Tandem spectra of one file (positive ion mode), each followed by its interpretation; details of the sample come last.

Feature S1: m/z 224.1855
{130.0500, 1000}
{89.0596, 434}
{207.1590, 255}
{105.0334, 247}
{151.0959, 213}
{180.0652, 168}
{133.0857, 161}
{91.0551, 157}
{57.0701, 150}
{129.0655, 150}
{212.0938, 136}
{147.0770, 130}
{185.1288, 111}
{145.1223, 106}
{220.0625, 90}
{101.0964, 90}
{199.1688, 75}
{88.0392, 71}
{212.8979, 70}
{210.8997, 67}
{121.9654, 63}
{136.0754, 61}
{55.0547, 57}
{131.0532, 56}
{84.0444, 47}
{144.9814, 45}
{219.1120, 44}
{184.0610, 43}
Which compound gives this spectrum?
No annotation. RT 5.3 min.

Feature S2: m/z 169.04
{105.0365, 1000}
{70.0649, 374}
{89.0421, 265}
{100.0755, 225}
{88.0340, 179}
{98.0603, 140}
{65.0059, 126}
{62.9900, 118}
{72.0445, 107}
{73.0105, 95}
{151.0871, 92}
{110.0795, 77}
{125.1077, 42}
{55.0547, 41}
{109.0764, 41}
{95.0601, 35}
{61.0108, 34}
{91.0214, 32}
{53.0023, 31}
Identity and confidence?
No annotation. RT 5.2 min.

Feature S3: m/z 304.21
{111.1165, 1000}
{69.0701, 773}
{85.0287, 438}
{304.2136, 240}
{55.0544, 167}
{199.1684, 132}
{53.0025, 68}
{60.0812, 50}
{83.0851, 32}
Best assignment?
Low-mass fragments fit 111.1165 C8H15+, 85.0287 C4H5O2+, 69.0701 C5H9+, 60.0812 C3H10N+, 55.0544 C4H7+. Often a marker: 85.0287 (the acylcarnitine marker); isomers are possible. RT 5.2 min.

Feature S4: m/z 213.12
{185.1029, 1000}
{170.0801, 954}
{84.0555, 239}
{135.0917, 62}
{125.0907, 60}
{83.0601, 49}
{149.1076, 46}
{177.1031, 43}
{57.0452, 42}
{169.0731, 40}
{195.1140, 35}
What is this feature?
No annotation. RT 5.3 min.

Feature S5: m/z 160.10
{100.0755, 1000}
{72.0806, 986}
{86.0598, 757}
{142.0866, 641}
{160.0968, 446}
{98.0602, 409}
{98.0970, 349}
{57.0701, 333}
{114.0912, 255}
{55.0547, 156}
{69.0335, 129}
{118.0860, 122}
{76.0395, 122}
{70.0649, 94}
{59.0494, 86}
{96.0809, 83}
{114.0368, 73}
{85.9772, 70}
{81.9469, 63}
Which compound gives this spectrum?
Not annotated. RT 5.3 min.

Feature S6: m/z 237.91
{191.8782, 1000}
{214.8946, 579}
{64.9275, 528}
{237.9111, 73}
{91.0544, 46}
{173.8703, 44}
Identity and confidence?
Reads as inorganic or metal-containing ion. RT 5.3 min.

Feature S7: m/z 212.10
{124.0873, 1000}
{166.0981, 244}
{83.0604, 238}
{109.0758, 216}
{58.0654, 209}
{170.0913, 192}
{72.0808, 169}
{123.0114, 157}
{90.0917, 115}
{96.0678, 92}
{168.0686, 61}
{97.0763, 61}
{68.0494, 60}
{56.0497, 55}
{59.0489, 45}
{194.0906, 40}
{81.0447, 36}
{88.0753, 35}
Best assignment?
Low-mass fragments fit 97.0763 C5H9N2+, 90.0917 C4H12NO+, 83.0604 C4H7N2+, 72.0808 C4H10N+, 68.0494 C4H6N+, 58.0654 C3H8N+, 56.0497 C3H6N+. RT 5.4 min.

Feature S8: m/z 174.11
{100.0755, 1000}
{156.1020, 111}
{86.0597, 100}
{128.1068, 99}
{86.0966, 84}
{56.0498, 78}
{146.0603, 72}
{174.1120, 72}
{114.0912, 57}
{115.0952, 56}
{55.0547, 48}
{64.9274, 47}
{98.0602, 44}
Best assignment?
Low-mass fragments fit 100.0755 C5H10NO+. RT 5.3 min.

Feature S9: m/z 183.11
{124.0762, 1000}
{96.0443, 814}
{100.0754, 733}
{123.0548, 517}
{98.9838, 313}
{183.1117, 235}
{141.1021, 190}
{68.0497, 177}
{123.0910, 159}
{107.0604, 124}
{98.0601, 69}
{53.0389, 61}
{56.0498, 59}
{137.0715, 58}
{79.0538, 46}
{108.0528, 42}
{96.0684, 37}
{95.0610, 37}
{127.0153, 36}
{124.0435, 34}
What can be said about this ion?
Low-mass fragments fit 141.1021 C7H13N2O+, 107.0604 C6H7N2+, 100.0754 C5H10NO+, 56.0498 C3H6N+. RT 5.4 min.

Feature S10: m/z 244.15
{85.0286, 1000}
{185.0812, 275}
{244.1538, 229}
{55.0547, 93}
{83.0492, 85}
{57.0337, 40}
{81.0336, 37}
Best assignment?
Low-mass fragments fit 55.0547 C4H7+. RT 5.3 min.

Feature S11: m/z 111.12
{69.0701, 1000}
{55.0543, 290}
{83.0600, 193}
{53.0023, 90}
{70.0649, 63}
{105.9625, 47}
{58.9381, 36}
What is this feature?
No annotation. RT 5.3 min.

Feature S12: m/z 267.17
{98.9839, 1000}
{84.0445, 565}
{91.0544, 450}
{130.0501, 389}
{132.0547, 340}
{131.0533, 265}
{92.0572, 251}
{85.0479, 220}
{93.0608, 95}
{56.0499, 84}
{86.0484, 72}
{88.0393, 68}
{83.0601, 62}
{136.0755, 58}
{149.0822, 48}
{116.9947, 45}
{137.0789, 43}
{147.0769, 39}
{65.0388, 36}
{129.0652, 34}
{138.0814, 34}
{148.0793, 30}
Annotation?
Low-mass fragments fit 136.0755 C8H10NO+, 130.0501 C5H8NO3+, 91.0544 C7H7+, 88.0393 C3H6NO2+, 84.0445 C4H6NO+, 83.0601 C4H7N2+, 56.0499 C3H6N+. Often a marker: 91.0544 (benzyl or tropylium), 84.0445 (glutamate or glutamine fragment); isomers are possible. RT 5.3 min.

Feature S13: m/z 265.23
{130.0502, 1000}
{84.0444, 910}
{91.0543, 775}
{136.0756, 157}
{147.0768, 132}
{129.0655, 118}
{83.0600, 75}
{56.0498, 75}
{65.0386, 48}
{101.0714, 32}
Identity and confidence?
Low-mass fragments fit 56.0498 C3H6N+. RT 5.2 min.

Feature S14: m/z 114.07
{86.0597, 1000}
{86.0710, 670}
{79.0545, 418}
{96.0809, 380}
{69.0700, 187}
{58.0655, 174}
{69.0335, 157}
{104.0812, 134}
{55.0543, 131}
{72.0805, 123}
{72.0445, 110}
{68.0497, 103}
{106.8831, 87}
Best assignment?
Unassigned. RT 5.3 min.

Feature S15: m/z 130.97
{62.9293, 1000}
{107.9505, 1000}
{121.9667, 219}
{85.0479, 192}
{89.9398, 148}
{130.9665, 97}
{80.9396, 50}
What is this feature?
Reads as inorganic or metal-containing ion. RT 5.4 min.

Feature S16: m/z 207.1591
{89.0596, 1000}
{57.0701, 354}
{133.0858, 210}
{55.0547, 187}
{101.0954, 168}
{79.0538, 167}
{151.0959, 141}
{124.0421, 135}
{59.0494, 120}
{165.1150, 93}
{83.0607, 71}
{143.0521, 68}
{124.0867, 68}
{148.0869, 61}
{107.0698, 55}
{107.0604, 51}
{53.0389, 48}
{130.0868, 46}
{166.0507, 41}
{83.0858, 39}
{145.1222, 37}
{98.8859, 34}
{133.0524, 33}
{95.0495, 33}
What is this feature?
Low-mass fragments fit 148.0869 C8H10N3+, 133.0858 C6H13O3+, 124.0867 C6H10N3+, 107.0698 C4H11O3+, 107.0604 C6H7N2+, 89.0596 C4H9O2+, 83.0607 C4H7N2+, 59.0494 C3H7O+, 57.0701 C4H9+. Often a marker: 133.0858 (polyethylene glycol unit), 89.0596 (polyethylene glycol unit); isomers are possible. RT 5.3 min.

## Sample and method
Sample origin: Homo sapiens
Acquired on: Q Exactive
Smoking: NonSmoker
Extract: chloroform/methanol/water (1:3:1)
Material: urine
Clinical group: resistant hypertension patients
Method: pHILIC, Q Exactive, positive mode MS/MS
Title: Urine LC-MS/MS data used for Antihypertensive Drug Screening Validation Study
